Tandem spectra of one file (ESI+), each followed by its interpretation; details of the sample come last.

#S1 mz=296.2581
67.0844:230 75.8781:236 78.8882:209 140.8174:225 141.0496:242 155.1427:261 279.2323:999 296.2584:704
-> Tentative composition C18H34NO2+. (p = 0.75). RT 4.3 min. Energy setting: 23.
Chance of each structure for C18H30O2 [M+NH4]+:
  2-methoxy-4-undecylphenol, CCCCCCCCCCCc1ccc(O)c(OC)c1 (12%)
  other (88%)
Peak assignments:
  296.2584 C18H34NO2+ (precursor)
  279.2323 C18H31O2+
  155.1427 C10H19O+

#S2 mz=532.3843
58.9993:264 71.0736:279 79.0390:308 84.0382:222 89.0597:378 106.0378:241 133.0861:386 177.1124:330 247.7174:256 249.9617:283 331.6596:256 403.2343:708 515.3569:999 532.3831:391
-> Tentative composition C28H54NO8+. This scan alone may not settle the call. (p = 0.72). RT 3.8 min. Energy setting: 23.
Peak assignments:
  532.3831 C28H54NO8+ (precursor)
  515.3569 C28H51O8+
  79.0390 C2H7O3+

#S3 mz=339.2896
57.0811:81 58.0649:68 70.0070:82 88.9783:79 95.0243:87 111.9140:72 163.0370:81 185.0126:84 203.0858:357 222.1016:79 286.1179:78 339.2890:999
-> Tentative composition C21H39O3+. This scan alone may not settle the call. RT 4.0 min. Energy setting: 23.

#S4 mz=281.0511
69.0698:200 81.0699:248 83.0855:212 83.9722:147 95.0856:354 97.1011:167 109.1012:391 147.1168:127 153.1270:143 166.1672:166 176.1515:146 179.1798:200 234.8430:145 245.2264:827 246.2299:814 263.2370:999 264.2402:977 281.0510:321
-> Formula: undetermined. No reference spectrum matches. The spectrum may be mixed. RT 3.8 min. Energy setting: 23.

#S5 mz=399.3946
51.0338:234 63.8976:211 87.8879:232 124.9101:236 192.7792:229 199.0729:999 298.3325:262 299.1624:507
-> Tentative composition C24H51N2O2+. This ion alone may not settle the call. The spectrum may be mixed. RT 3.7 min. Energy setting: 23.

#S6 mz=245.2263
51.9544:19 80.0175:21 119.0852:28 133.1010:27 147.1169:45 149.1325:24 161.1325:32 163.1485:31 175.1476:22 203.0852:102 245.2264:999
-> Tentative composition C18H29+. This scan alone may not settle the call. (p = 0.81). RT 3.7 min. Energy setting: 23.
Peak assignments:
  245.2264 C18H29+ (precursor)
  175.1476 C13H19+
  163.1485 C12H19+
  161.1325 C12H17+
  149.1325 C11H17+
  147.1169 C11H15+
  133.1010 C10H13+
  119.0852 C9H11+

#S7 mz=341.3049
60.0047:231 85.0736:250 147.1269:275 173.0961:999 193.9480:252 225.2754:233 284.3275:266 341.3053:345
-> Tentative composition C21H41O3+. This scan alone may not settle the call. RT 4.3 min. Energy setting: 23.

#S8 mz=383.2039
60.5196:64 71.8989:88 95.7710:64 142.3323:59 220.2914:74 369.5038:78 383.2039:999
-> Tentative composition C18H32NaO7+. This ion alone may not settle the call. RT 3.9 min. Energy setting: 23.

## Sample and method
Source: Homo sapiens
MS platform: Thermo Orbitrap Exploris 240
Treatment: HCMV infection (TB40/E-GFP)
Strain: HFF-hTERT fibroblasts
Time: 48 hours post infection
Material: cultured fibroblast cells
Run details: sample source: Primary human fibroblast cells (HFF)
Dataset: Measuring PC synthesis via Land Cycle in HCMV infected fibroblasts using labeled LPC(17:0).
Repository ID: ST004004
